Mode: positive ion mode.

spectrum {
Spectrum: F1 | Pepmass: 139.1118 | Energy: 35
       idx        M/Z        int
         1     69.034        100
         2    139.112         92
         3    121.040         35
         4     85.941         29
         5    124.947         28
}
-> Tentative composition C9H15O+. The spectrum may be mixed. tR 8.9 min.
Chance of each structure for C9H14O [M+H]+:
- Isophorone, CC1=CC(=O)CC(C)(C)C1 10%
- none of these 90%
Peaks:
- 69.034 C4H5O+ (C5H10 lost)
- 139.112 C9H15O+ precursor

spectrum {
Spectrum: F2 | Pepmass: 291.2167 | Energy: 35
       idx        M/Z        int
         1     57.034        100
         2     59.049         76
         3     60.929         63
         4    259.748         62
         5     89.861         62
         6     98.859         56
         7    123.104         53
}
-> Tentative composition C15H31O5+. Some main peaks are unassigned, so the spectrum may be mixed. tR 8.9 min.

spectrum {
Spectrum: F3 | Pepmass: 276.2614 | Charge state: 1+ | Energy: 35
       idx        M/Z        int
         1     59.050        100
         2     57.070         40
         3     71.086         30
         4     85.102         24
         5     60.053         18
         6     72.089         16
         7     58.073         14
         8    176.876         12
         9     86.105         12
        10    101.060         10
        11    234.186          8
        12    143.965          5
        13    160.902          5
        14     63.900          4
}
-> Likely formula C16H34O3 ([M+H]+, ion C16H35O3+). What was isolated is the M+1 isotope of that ion. tR 8.9 min.

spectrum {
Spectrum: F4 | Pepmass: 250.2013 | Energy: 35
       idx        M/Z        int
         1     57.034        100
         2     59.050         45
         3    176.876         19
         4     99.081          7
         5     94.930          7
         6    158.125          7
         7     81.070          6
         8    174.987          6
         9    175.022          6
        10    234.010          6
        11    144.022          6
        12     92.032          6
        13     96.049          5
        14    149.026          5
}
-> Likely formula C12H24O4 ([M+NH4]+, ion C12H28NO4+). This scan alone may not settle the call. tR 8.9 min.
Chance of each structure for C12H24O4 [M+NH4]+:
- C=CCOCC(C)OCC(C)OCC(C)O 31%
- 2-[2-(2-prop-2-enoxypropoxy)propoxy]propan-1-ol, C=CCOC(C)COC(C)COC(C)CO 7%
- none of these 62%
Peaks:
- 57.034 C3H5O+
- 59.050 C3H7O+
- 81.070 C6H9+
- 99.081 C6H11O+

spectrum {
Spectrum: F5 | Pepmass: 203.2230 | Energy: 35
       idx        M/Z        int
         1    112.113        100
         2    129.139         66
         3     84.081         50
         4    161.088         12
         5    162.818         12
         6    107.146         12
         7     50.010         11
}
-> Composition C10H27N4+; not identified further. This scan alone may not settle the call. Some main peaks are unassigned, so the spectrum may be mixed. tR 8.9 min.

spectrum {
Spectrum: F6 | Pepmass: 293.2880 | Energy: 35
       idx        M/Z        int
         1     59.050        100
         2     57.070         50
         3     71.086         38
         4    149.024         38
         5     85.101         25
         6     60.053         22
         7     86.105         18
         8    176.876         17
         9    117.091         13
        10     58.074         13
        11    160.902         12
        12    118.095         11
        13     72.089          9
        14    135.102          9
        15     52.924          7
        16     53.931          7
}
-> Likely formula C16H34O3 ([M+NH4]+, ion C16H38NO3+). What was isolated is the M+1 isotope of that ion. tR 8.9 min.

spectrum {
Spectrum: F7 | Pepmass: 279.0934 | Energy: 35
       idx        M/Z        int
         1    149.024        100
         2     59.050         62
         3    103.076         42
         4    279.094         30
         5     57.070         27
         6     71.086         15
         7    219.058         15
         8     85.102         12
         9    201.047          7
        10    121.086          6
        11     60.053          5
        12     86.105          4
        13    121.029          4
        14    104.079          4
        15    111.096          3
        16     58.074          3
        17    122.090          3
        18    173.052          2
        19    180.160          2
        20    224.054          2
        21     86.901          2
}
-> Tentative composition C18H16OP+. Some main peaks are unassigned, so the spectrum may be mixed. The spectrum may be mixed. tR 8.9 min.

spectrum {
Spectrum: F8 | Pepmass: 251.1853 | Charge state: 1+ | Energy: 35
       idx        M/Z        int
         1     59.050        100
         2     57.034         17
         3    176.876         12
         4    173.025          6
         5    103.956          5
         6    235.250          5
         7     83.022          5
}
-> Tentatively Tetrapropylene glycol, CC(O)COC(C)COC(C)COC(C)CO (C12H26O5, [M+H]+). tR 8.9 min.
Chance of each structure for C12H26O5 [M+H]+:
- Tetrapropylene glycol, CC(O)COC(C)COC(C)COC(C)CO 52%
- CC(O)COC(C)COCC(C)OCC(C)O 6%
- 1-[2-[2-(2-hydroxypropoxy)propoxy]propoxy]propan-2-ol, CC(O)COCC(C)OCC(C)OCC(C)O 5%
- CC(O)COCC(C)OC(C)COCC(C)O 5%
- 3-[3-[3-(3-hydroxypropoxy)propoxy]propoxy]propan-1-ol, OCCCOCCCOCCCOCCCO 5%
- none of these 27%
Peaks:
- 57.034 C3H5O+
- 59.050 C3H7O+

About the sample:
Organism or sample type: Vibrio cholerae
MS platform: Thermo Fusion Orbitrap
Material: bacterial cells
Method: hilic pos
Strain: N16961 background
Run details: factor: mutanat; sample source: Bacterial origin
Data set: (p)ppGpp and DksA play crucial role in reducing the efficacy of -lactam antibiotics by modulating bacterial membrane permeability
